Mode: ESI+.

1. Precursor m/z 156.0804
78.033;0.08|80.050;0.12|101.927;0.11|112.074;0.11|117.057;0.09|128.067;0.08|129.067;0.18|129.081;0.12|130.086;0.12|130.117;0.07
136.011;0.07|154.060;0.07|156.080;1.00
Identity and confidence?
Likely formula C11H9N ([M+H]+, ion C11H10N+). RT 9.5 min.

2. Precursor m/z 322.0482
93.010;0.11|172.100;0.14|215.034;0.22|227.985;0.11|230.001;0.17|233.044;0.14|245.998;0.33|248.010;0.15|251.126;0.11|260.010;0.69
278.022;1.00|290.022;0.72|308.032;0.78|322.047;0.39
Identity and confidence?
Losses from the precursor: CH4O to 290.022. Tentative formulas, best first: C13H12N3O5S+ 0.54. Top candidate: [M+H]+ of C13H11N3O5S. Assuming C13H12N3O5S+: fragment formulas: 308.032 C12H10N3O5S+, 290.022 C12H8N3O4S+, 278.022 C11H8N3O4S+, 260.010 C11H6N3O3S+, 248.010 C10H6N3O3S+, 233.044 C12H9O5+, 215.034 C12H7O4+. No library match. RT 12.3 min.

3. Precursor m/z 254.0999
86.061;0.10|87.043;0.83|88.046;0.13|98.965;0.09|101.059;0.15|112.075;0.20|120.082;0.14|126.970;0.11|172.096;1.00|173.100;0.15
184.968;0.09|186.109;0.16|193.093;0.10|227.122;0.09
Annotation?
Likely formula C10H17NO5 ([M+Na]+, ion C10H17NNaO5+). Class: Carboxylic acids and derivatives. A better scan would help confirm this. RT 10.3 min.
Structure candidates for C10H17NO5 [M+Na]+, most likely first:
- 2-[acetyl(2-acetyloxyethyl)amino]ethyl acetate, CC(=O)OCCN(CCOC(C)=O)C(C)=O: 0.37
- none of these: 0.63
Peaks:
- 86.061 C4H8NO+
- 87.043 C4H7O2+
- 101.059 C5H9O2+
- 120.082 C8H10N+

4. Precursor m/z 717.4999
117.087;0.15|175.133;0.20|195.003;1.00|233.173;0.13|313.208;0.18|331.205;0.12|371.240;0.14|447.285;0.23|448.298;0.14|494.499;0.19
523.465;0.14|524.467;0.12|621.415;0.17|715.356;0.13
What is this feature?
Tentative composition C39H74O9P+. A better scan would help confirm this. RT 9.3 min.
Structure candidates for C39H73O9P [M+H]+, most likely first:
- CCCCCCC=CCCCCCCCCCC(=O)OC(COC(=O)CCCCCCCC=CCCCCCC)COP(=O)(O)OCCO: 0.13
- Phosphatidyl ethanol, CCCCCCC=CCCCCCCCC(=O)OC(COC(=O)CCCCCCCC=CCCCCCCCC)COP(=O)(O)OCCO: 0.08
- none of these: 0.79
Peaks:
- 175.133 C9H19O3+
- 233.173 C12H25O4+
- 447.285 C23H44O6P+
- 621.415 C32H62O9P+ (loss of C7H12)

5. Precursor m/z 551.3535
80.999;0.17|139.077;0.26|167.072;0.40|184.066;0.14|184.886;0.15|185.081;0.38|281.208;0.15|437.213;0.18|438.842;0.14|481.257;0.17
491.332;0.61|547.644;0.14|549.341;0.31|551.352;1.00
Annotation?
Tentative composition C29H52NaO8+. A better scan would help confirm this. RT 9.2 min.

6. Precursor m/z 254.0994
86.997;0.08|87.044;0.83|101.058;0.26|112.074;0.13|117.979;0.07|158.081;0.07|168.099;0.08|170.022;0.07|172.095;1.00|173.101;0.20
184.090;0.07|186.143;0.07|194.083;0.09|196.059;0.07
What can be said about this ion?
Tentatively 2-[acetyl(2-acetyloxyethyl)amino]ethyl acetate, CC(=O)OCCN(CCOC(C)=O)C(C)=O (C10H17NO5, [M+Na]+). RT 11.9 min.
Structure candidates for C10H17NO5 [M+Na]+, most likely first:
- 2-[acetyl(2-acetyloxyethyl)amino]ethyl acetate, CC(=O)OCCN(CCOC(C)=O)C(C)=O: 0.59
- none of these: 0.41
Peaks:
- 87.044 C4H7O2+
- 101.058 C5H9O2+
- 117.979 C2NO5+
- 158.081 C7H12NO3+ (loss of C3H5NaO2)
- 168.099 C7H15NNaO2+ (loss of C3H2O3)
- 172.095 C6H15NNaO3+ (loss of C4H2O2)
- 194.083 C10H12NO3+ (loss of H5NaO2)

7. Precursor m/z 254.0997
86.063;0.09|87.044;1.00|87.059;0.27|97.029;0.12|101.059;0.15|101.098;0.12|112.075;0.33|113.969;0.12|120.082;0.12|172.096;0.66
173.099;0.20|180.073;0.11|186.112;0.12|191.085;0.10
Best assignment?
Tentatively 2-[acetyl(2-acetyloxyethyl)amino]ethyl acetate, CC(=O)OCCN(CCOC(C)=O)C(C)=O (C10H17NO5, [M+Na]+). A better scan would help confirm this. RT 9.8 min.
Structure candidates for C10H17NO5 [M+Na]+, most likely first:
- 2-[acetyl(2-acetyloxyethyl)amino]ethyl acetate, CC(=O)OCCN(CCOC(C)=O)C(C)=O: 0.58
- none of these: 0.42
Peaks:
- 87.044 C4H7O2+
- 97.029 C5H5O2+
- 101.059 C5H9O2+
- 120.082 C8H10N+

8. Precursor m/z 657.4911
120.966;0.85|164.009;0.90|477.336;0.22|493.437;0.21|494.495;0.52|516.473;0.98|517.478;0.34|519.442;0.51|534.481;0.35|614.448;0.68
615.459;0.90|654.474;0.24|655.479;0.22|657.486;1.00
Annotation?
Tentative composition C34H71N2NaO6P+. This ion alone may not settle the call. RT 9.3 min.
Peaks:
- 164.009 C2H8NNaO4P+
- 494.495 C32H64NO2+
- 516.473 C32H63NNaO2+
- 614.448 C32H66NNaO6P+ (loss of C2H5N)

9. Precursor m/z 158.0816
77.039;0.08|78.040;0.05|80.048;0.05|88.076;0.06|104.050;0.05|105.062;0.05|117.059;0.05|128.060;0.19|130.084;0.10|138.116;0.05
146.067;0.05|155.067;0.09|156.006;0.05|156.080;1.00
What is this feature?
Tentative composition C7H12NO3+. Much of the strong signal is not assigned to this ion. RT 12.0 min.

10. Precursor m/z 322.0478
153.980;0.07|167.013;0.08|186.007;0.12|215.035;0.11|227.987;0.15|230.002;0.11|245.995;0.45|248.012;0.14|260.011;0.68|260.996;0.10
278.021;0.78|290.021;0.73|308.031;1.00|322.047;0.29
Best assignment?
Losses from the precursor: CH4O to 290.021. Tentative formulas, best first: C13H12N3O5S+ 0.41; C15H13ClNO5+ 0.08. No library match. RT 11.2 min.

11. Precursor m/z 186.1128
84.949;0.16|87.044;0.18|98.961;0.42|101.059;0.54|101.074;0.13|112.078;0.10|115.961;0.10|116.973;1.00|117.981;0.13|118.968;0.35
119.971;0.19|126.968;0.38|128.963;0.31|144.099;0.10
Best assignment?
Tentative composition C9H16NO3+. The call may need more than this one scan. Much of the strong signal is not assigned to this ion. RT 11.9 min.

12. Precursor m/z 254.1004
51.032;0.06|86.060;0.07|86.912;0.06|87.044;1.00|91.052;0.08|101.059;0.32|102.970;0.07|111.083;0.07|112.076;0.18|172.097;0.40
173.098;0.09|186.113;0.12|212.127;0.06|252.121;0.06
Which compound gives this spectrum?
Tentatively 2-[acetyl(2-acetyloxyethyl)amino]ethyl acetate, CC(=O)OCCN(CCOC(C)=O)C(C)=O (C10H17NO5, [M+Na]+). A better scan would help confirm this. RT 10.8 min.
Structure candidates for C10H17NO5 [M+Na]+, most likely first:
- 2-[acetyl(2-acetyloxyethyl)amino]ethyl acetate, CC(=O)OCCN(CCOC(C)=O)C(C)=O: 0.59
- none of these: 0.41
Peaks:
- 86.060 C4H8NO+
- 87.044 C4H7O2+
- 101.059 C5H9O2+
- 112.076 C6H10NO+
- 172.097 C8H14NO3+ (loss of C2H3NaO2)
- 186.113 C9H16NO3+ (loss of CHNaO2)

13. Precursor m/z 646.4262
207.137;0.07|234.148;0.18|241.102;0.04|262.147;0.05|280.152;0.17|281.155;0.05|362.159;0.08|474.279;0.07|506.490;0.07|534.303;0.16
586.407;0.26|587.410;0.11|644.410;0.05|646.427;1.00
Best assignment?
Tentative composition C35H61NNaO8+. A better scan would help confirm this. RT 9.3 min.
Peaks:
- 262.147 C15H20NO3+
- 362.159 C17H25NNaO6+
- 474.279 C25H41NNaO6+
- 534.303 C27H45NNaO8+
- 586.407 C33H57NNaO6+ (loss of C2H4O2)
- 646.427 precursor

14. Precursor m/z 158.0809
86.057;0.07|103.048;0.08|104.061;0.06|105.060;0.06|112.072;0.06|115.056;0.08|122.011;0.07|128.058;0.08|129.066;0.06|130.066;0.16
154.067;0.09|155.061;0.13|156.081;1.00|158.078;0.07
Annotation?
Tentative composition C7H12NO3+. A better scan would help confirm this. Much of the strong signal is not assigned to this ion. RT 12.5 min.

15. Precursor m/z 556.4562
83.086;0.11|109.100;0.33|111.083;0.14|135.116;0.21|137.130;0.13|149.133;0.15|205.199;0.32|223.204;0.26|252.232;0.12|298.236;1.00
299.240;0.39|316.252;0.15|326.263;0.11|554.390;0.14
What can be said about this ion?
Tentative composition C32H62NO6+. RT 10.0 min.
Peaks:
- 83.086 C6H11+
- 109.100 C8H13+
- 135.116 C10H15+
- 149.133 C11H17+
- 223.204 C15H27O+
- 252.232 C16H30NO+
- 298.236 C17H32NO3+

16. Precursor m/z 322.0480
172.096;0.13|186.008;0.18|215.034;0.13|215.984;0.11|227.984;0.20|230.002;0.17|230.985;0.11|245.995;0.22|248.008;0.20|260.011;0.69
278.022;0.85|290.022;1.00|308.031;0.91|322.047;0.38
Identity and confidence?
Losses from the precursor: CH4O to 290.022, C3H9NO2 to 230.985. No formula scored well. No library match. RT 11.8 min.

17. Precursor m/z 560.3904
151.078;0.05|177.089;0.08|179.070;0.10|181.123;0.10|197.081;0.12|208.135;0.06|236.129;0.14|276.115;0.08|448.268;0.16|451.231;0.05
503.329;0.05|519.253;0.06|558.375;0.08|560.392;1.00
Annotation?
Tentative composition C31H55NNaO6+. A better scan would help confirm this. RT 9.3 min.
Peaks:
- 181.123 C11H17O2+
- 197.081 C10H13O4+
- 208.135 C12H18NO2+
- 236.129 C13H18NO3+
- 448.268 C23H39NNaO6+
- 503.329 C28H48NaO6+ (loss of C3H7N)
- 560.392 precursor

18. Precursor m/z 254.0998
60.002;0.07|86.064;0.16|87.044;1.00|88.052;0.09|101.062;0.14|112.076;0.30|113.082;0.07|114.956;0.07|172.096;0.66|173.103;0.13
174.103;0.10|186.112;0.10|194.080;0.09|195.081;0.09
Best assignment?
Likely formula C10H17NO5 ([M+Na]+, ion C10H17NNaO5+). Class: Carboxylic acids and derivatives. A better scan would help confirm this. RT 12.4 min.
Structure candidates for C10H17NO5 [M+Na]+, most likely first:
- 2-[acetyl(2-acetyloxyethyl)amino]ethyl acetate, CC(=O)OCCN(CCOC(C)=O)C(C)=O: 0.37
- none of these: 0.63
Peaks:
- 87.044 C4H7O2+
- 112.076 C6H10NO+

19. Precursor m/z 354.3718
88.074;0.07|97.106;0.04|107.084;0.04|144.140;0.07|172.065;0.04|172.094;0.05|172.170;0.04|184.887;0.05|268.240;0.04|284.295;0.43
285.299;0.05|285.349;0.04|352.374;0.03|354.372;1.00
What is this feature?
Likely formula C23H47NO ([M+H]+, ion C23H48NO+). Class: Fatty Acyls. RT 9.9 min.
Structure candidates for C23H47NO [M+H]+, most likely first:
- amylamine-C18:0, CCCCCCCCCCCCCCCCCC(=O)NCCCCC: 0.09
- N-(3-methylbutyl)octadecanamide, CCCCCCCCCCCCCCCCCC(=O)NCCC(C)C: 0.07
- none of these: 0.84
Peaks:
- 88.074 C4H10NO+
- 107.084 C8H11+
- 144.140 C8H18NO+
- 172.170 C10H22NO+
- 284.295 C18H38NO+ (loss of C5H10)
- 354.372 precursor

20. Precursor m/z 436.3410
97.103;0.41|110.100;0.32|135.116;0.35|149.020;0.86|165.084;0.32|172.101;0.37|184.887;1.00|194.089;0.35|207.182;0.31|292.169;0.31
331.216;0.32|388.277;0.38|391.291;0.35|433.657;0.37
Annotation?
Tentative composition C26H46NO4+. A better scan would help confirm this. Much of the strong signal is not assigned to this ion. RT 9.6 min.

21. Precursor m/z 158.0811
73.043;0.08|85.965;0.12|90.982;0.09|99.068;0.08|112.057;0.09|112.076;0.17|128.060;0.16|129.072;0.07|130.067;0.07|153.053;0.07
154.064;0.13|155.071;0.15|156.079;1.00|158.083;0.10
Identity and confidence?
Tentative composition C7H12NO3+. Much of the strong signal is not assigned to this ion. RT 11.4 min.

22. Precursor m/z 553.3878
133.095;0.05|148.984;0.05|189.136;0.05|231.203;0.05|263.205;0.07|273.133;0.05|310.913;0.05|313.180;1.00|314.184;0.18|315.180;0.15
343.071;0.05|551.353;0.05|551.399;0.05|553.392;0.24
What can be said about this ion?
Tentatively vitamin e succinate, Cc1c(C)c2c(c(C)c1OC(=O)CCC(=O)O)CCC(C)(CCCC(C)CCCC(C)CCCC(C)C)O2 or a related isomer (C33H54O5, [M+Na]+). RT 10.4 min.
Structure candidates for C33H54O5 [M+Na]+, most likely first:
- vitamin e succinate, Cc1c(C)c2c(c(C)c1OC(=O)CCC(=O)O)CCC(C)(CCCC(C)CCCC(C)CCCC(C)C)O2: 0.60
- none of these: 0.40

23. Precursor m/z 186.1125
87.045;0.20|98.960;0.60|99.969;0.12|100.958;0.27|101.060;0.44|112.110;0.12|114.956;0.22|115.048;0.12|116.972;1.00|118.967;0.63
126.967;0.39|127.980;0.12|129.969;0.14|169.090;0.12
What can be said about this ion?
Likely inorganic or metal-containing ion. A better scan would help confirm this. RT 11.4 min.

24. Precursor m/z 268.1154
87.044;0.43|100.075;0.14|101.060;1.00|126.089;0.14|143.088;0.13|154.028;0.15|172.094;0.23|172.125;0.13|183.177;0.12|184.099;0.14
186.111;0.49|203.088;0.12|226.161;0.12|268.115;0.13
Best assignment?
Small ions: 87.044 C4H7O2+. No formula scored well. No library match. RT 10.3 min.

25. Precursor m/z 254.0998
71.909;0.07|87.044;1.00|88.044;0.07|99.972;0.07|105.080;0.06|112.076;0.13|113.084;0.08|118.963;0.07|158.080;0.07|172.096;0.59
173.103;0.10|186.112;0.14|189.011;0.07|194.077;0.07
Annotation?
Likely formula C10H17NO5 ([M+Na]+, ion C10H17NNaO5+). Class: Carboxylic acids and derivatives. A better scan would help confirm this. RT 11.4 min.
Structure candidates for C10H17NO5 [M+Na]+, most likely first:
- 2-[acetyl(2-acetyloxyethyl)amino]ethyl acetate, CC(=O)OCCN(CCOC(C)=O)C(C)=O: 0.37
- none of these: 0.63
Peaks:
- 87.044 C4H7O2+
- 112.076 C6H10NO+
- 194.077 C8H13NNaO3+ (loss of C2H4O2)

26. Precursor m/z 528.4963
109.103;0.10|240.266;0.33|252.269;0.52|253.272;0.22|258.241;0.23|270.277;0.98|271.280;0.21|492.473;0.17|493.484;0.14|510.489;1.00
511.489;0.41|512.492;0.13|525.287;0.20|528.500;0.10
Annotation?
Tentatively the lipid Cer 32:0;O3 (C32H65NO4, [M+H]+). RT 10.4 min.
Peaks:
- 240.266 C16H34N+
- 252.269 C17H34N+
- 258.241 C15H32NO2+
- 270.277 C17H36NO+
- 492.473 C32H62NO2+ (loss of 2 H2O)
- 510.489 C32H64NO3+ (loss of H2O)
- 528.500 precursor

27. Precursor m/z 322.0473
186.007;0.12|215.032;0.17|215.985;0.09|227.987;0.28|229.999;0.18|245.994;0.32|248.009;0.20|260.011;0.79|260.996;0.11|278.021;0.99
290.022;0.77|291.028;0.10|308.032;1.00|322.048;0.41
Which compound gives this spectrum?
Losses from the precursor: CH4O to 290.022. Tentative formulas, best first: C15H13ClNO5+ 0.09. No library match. RT 10.1 min.

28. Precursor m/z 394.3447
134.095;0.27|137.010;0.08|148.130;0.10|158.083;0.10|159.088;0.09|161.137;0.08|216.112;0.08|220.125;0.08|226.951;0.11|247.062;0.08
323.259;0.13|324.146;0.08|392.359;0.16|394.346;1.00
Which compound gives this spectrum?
Tentative composition C28H44N+. A better scan would help confirm this. RT 10.3 min.

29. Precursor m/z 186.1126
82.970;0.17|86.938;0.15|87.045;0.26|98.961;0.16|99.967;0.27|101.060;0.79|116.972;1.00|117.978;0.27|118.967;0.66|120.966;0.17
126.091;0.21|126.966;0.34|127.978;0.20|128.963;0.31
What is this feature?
Tentative composition C9H16NO3+. The call may need more than this one scan. Much of the strong signal is not assigned to this ion. RT 12.4 min.

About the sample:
Source given for the study: environmental samples
Mass spectrometer: maXis
Preparation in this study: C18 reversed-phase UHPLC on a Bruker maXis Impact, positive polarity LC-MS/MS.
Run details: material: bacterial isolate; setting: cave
Dataset: Cave Bacteria Metabolic Profiling
